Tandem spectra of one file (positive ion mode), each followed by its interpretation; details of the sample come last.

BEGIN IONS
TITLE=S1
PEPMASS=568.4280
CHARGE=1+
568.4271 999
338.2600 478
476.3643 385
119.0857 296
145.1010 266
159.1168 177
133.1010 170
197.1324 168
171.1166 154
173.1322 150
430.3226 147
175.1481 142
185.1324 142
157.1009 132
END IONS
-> Low-mass fragments fit 173.1322 C13H17+, 171.1166 C13H15+, 159.1168 C12H15+, 157.1009 C12H13+, 145.1010 C11H13+, 133.1010 C10H13+, 119.0857 C9H11+. Formula: undetermined. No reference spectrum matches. Observed at 528 s.

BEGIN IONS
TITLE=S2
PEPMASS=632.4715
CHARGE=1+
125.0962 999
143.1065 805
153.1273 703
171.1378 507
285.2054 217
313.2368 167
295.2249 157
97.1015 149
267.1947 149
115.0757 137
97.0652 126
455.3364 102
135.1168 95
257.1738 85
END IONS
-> Low-mass fragments fit 153.1273 C10H17O+, 143.1065 C8H15O2+, 135.1168 C10H15+, 125.0962 C8H13O+, 115.0757 C6H11O2+, 97.1015 C7H13+, 97.0652 C6H9O+. Formula: undetermined. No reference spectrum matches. Observed at 526 s.

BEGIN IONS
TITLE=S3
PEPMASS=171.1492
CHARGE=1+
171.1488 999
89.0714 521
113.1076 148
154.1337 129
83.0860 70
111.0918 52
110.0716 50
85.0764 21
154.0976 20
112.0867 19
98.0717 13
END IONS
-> Low-mass fragments fit 113.1076 C6H13N2+, 111.0918 C6H11N2+, 89.0714 C3H9N2O+, 83.0860 C6H11+. Formula: undetermined. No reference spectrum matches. Observed at 527 s.

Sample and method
Species: Homo sapiens
Mass spectrometer: Q Exactive
Study design: Fecal samples from participants of a citizen-science gut microbiome project (American Gut and UK gut) were analysed by mass spectrometry.
Method: Q Exactive
Material: feces
Project: AMG SeedGrant
Keywords: fecal, American gut, uk gut
